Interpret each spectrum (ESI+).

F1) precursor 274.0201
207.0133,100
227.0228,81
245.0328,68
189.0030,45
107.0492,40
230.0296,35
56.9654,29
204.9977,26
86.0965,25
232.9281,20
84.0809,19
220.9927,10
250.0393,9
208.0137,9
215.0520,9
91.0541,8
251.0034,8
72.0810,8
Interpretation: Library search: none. No confident formula. Mass differences fit CO2 to 230.0296. Fragments with one fitting formula: 72.0810 C4H10N+. RT 1.6 min.

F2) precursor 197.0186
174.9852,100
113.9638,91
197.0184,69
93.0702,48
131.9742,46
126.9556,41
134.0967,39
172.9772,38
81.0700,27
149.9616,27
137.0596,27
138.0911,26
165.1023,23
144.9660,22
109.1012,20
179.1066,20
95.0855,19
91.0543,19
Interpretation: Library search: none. No confident formula. RT 1.6 min.

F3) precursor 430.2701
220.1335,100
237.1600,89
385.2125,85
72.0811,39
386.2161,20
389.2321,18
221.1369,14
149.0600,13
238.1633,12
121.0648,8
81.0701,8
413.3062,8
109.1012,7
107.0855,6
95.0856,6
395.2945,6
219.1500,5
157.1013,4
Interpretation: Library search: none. Ranked ion formulas (unconfirmed): C24H36N3O4+, score 0.13. Mass differences fit C2H7N to 385.2125. Fragments with one fitting formula: 109.1012 C8H13+, 107.0855 C8H11+, 95.0856 C7H11+, 81.0701 C6H9+, 72.0811 C4H10N+. RT 3.0 min.

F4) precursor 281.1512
84.0810,100 [C5H10N+ (C9H11NO4 lost)]
236.1287,96 [C13H18NO3+ (CH3NO lost)]
70.0655,77 [C4H8N+]
116.0706,72 [C5H10NO2+ (C9H11NO2 lost)]
281.1504,58 [precursor]
115.0866,55 [C5H11N2O+ (C9H10O3 lost)]
263.1392,41 [C14H19N2O3+ (H2O lost)]
130.0864,39 [C6H12NO2+ (C8H9NO2 lost)]
57.0705,35 [C4H9+]
86.0965,32 [C5H12N+ (C9H9NO4 lost)]
133.0970,29 [C5H13N2O2+ (C9H8O2 lost)]
72.0812,27 [C4H10N+]
235.1114,24
120.0809,24 [C8H10N+ (C6H11NO4 lost)]
149.0598,23 [C9H9O2+ (C5H12N2O2 lost)]
71.0495,23 [C4H7O+]
149.0234,20 [C8H5O3+ (C6H16N2O lost)]
150.0267,19
Interpretation: Ion formula probably C14H21N2O4+. This scan alone may not settle the call. RT 2.0 min.

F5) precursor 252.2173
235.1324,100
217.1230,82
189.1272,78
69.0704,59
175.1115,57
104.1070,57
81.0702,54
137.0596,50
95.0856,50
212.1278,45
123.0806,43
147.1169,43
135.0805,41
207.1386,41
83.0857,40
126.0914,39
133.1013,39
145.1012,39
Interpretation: Ion formula probably C12H30NO4+. The call may need more than this one scan. Some main peaks are unassigned, so the spectrum may be mixed. RT 2.8 min.

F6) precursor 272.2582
272.2581,100 [precursor]
87.0441,21 [C4H7O2+ (C12H27N lost)]
186.2216,18 [C12H28N+ (C4H6O2 lost)]
255.2104,4
109.1011,3 [C8H13+ (C8H21NO2 lost)]
81.0700,3 [C6H9+ (C10H25NO2 lost)]
123.0438,2
113.9641,2
95.0855,2 [C7H11+ (C9H23NO2 lost)]
159.1163,2
137.0595,2
187.2248,2
107.0856,2 [C8H11+ (C8H23NO2 lost)]
173.1322,2
253.1946,2
145.1013,2
133.1010,1 [C10H13+ (C6H21NO2 lost)]
105.0699,1 [C8H9+ (C8H25NO2 lost)]
Interpretation: Ion formula C16H34NO2+; adduct and structure open. RT 4.0 min.
Candidates for C16H34NO2 [M]+, with the chance of each: 3-carboxypropyl-decyl-dimethylazanium, CCCCCCCCCC[N+](C)(C)CCCC(=O)O: 30%; 2-acetyloxyethyl-decyl-dimethylazanium, CCCCCCCCCC[N+](C)(C)CCOC(C)=O: 8%; not listed: 62%

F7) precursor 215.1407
154.1227,100 [C9H16NO+ (CH3NO2 lost)]
172.1333,47 [C9H18NO2+ (HNCO lost)]
137.0962,21 [C9H13O+ (CH6N2O2 lost)]
109.1012,20 [C8H13+ (C2H6N2O3 lost)]
157.0263,18
155.1264,12
56.0500,11 [C3H6N+ (C7H13NO3 lost)]
69.0702,7 [C5H9+ (C5H10N2O3 lost)]
67.0546,6 [C5H7+ (C5H12N2O3 lost)]
95.0855,6 [C7H11+ (C3H8N2O3 lost)]
173.1365,5
170.1176,5 [C9H16NO2+ (CH3NO lost)]
119.0857,4 [C9H11+ (CH8N2O3 lost)]
136.0758,4
95.0491,4
197.1294,4
93.0700,3
133.1020,3
Interpretation: Ion formula probably C10H19N2O3+. This scan alone may not settle the call. RT 2.3 min.
Candidates for C10H18N2O3 [M+H]+, with the chance of each: Dethiobiotin, CC1NC(=O)NC1CCCCCC(=O)O: 35%; not listed: 65%

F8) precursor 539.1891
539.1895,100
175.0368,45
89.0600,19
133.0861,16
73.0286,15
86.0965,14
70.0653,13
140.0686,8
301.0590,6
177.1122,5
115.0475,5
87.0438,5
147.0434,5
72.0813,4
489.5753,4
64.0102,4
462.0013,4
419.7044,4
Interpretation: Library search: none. No confident formula. Fragments with one fitting formula: 89.0600 C4H9O2+, 87.0438 C4H7O2+, 86.0965 C5H12N+, 73.0286 C3H5O2+, 72.0813 C4H10N+, 70.0653 C4H8N+. RT 2.3 min.

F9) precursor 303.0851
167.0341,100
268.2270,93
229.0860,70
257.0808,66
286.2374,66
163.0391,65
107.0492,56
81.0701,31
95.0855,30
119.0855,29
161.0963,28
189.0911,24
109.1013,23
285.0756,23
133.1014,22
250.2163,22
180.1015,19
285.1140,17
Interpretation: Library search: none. No confident formula. Mass differences fit H2O to 285.0756, CH2O2 to 257.0808, C2H2O3 to 229.0860. Fragments with one fitting formula: 133.1014 C10H13+, 119.0855 C9H11+, 109.1013 C8H13+, 95.0855 C7H11+, 81.0701 C6H9+. RT 2.6 min.

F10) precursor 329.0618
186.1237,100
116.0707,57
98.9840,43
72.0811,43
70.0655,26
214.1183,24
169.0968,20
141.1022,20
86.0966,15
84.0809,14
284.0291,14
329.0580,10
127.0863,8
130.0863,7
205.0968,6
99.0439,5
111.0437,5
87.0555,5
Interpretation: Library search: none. No confident formula. Fragments with one fitting formula: 116.0707 C5H10NO2+, 87.0555 C3H7N2O+, 86.0966 C5H12N+, 84.0809 C5H10N+, 72.0811 C4H10N+, 70.0655 C4H8N+. RT 0.6 min.

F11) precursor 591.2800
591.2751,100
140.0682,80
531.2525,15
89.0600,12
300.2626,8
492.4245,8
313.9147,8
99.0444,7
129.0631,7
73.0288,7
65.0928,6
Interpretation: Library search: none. No confident formula. Fragments with one fitting formula: 89.0600 C4H9O2+, 73.0288 C3H5O2+. RT 0.5 min.

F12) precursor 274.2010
153.0185,100
238.1804,77 [C14H24NO2+ (2 H2O lost)]
147.0441,58
171.0294,29
220.1695,28 [C14H22NO+ (3 H2O lost)]
83.0856,27 [C6H11+ (C8H17NO4 lost)]
95.0854,25 [C7H11+ (C7H17NO4 lost)]
81.0701,24 [C6H9+ (C8H19NO4 lost)]
126.0917,22 [C7H12NO+ (C7H16O3 lost)]
256.1914,22 [C14H26NO3+ (H2O lost)]
107.0858,21 [C8H11+ (C6H17NO4 lost)]
239.1821,19
227.1434,17
232.9278,16
145.1013,16 [C11H13+ (C3H15NO4 lost)]
55.0548,15 [C4H7+]
147.0805,15 [C10H11O+ (C4H17NO3 lost)]
133.1011,15 [C10H13+ (C4H15NO4 lost)]
Interpretation: Ion formula probably C14H28NO4+. RT 2.7 min.

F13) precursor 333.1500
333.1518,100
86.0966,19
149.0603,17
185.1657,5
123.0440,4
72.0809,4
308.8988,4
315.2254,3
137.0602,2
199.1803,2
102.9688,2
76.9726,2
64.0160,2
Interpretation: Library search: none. No confident formula. Fragments with one fitting formula: 86.0966 C5H12N+, 72.0809 C4H10N+. RT 0.9 min.

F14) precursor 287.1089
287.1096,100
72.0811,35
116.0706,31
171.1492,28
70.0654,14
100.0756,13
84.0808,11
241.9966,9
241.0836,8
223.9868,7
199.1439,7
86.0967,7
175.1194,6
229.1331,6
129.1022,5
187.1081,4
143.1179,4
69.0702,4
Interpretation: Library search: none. No confident formula. Fragments with one fitting formula: 86.0967 C5H12N+, 84.0808 C5H10N+, 72.0811 C4H10N+, 70.0654 C4H8N+, 69.0702 C5H9+. RT 0.5 min.

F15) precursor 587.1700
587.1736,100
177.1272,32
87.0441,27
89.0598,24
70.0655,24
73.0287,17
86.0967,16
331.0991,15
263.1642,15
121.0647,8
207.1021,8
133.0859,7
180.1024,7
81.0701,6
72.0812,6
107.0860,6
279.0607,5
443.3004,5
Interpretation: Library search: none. No confident formula. Fragments with one fitting formula: 107.0860 C8H11+, 89.0598 C4H9O2+, 87.0441 C4H7O2+, 86.0967 C5H12N+, 81.0701 C6H9+, 73.0287 C3H5O2+, 72.0812 C4H10N+, 70.0655 C4H8N+. RT 3.2 min.

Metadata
Sample origin: Rattus norvegicus
Acquired on: Q Exactive
Study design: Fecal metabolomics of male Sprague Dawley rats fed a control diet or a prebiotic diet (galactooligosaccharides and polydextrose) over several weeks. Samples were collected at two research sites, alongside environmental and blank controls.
Sample metadata: material: feces
Project: ONR RatStudy
Keywords: Sleep Deprivation
MassIVE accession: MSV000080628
